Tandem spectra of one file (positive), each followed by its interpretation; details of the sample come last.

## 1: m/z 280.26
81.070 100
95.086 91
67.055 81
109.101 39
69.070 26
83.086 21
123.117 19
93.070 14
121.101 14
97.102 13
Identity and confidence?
Fragments with one fitting formula: 69.070 C5H9+, 67.055 C5H7+. RT 405 s.

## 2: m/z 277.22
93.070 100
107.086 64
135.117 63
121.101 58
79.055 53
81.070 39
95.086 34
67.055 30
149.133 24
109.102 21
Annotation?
Fragments with one fitting formula: 67.055 C5H7+. RT 406 s.

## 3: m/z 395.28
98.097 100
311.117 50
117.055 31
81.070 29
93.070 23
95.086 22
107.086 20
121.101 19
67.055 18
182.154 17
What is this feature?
Fragments with one fitting formula: 117.055 C5H9O3+, 98.097 C6H12N+, 95.086 C7H11+, 93.070 C7H9+, 81.070 C6H9+. RT 406 s.

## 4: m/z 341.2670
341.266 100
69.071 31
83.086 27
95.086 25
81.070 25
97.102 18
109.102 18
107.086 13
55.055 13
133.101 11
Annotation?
Fragments with one fitting formula: 97.102 C7H13+, 95.086 C7H11+, 83.086 C6H11+, 81.070 C6H9+, 69.071 C5H9+. RT 407 s.

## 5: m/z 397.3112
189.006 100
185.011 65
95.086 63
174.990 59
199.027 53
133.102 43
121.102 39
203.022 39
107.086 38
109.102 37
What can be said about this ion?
Fragments with one fitting formula: 109.102 C8H13+, 107.086 C8H11+, 95.086 C7H11+. RT 408 s.

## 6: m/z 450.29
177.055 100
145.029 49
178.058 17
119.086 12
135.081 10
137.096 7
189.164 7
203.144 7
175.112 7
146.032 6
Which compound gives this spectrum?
Fragments with one fitting formula: 135.081 C9H11O+, 119.086 C9H11+. RT 408 s.

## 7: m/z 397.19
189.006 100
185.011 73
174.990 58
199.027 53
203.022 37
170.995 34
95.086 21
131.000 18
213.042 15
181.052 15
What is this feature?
Fragments with one fitting formula: 95.086 C7H11+. RT 408 s.

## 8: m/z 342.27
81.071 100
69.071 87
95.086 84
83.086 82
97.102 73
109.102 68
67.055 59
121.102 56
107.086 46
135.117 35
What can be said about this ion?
Fragments with one fitting formula: 97.102 C7H13+, 95.086 C7H11+, 83.086 C6H11+, 81.071 C6H9+, 69.071 C5H9+. RT 409 s.

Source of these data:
Organism: Euphorbiaceae
Mass spectrometer: Q-Exactive Plus
Preparation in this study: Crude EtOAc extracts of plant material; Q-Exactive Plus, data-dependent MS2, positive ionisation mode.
Sample: method: Q-Exactive Plus, ddMS2, positive mode; extract: ethyl acetate; setting: New Caledonia; material: plant crude extract
Dataset: New Caledonian Euphorbiaceae part1
Repository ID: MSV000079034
